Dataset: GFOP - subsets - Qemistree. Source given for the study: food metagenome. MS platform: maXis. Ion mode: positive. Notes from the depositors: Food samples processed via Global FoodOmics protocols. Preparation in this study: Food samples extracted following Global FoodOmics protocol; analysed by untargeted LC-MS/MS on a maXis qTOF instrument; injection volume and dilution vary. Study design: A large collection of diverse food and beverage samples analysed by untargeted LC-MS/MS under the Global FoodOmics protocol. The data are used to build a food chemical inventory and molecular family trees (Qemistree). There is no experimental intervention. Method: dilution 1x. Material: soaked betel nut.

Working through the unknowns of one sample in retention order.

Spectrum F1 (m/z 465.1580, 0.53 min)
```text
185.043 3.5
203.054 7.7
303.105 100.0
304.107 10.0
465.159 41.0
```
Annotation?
Mass differences fit C6H10O5 to 303.105. Ranked ion formulas (unconfirmed): C24H25N4O4S+, score 0.09.

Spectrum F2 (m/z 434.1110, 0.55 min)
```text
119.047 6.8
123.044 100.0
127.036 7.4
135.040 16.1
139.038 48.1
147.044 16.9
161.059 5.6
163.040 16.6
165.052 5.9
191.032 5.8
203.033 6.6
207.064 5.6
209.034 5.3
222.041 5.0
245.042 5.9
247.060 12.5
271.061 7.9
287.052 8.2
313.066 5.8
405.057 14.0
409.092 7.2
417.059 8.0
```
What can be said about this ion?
Ranked ion formulas (unconfirmed): C21H21KN3O5+, score 0.12.

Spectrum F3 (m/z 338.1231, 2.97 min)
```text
85.029 8.3 [C4H5O2+]
130.064 100.0 [C9H8N+]
131.068 7.5
142.067 3.4
144.079 25.5 [C10H10N+]
170.061 7.1
172.075 35.5 [C11H10NO+]
173.076 4.2
176.069 34.2 [C10H10NO2+]
188.069 6.4 [C11H10NO2+]
197.011 3.1
218.077 5.3
226.085 3.2
274.106 4.1 [C15H16NO4+]
```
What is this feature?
[M+H]+ of C16H19NO7; best candidate, uncertain: N-glucopyranosyl indole-3-acetic acid, O=C(O)Cc1cn(C2OC(CO)C(O)C(O)C2O)c2ccccc12.
Chance of each structure for C16H19NO7 [M+H]+: N-glucopyranosyl indole-3-acetic acid, O=C(O)Cc1cn(C2OC(CO)C(O)C(O)C2O)c2ccccc12 (0.67); not listed (0.33)
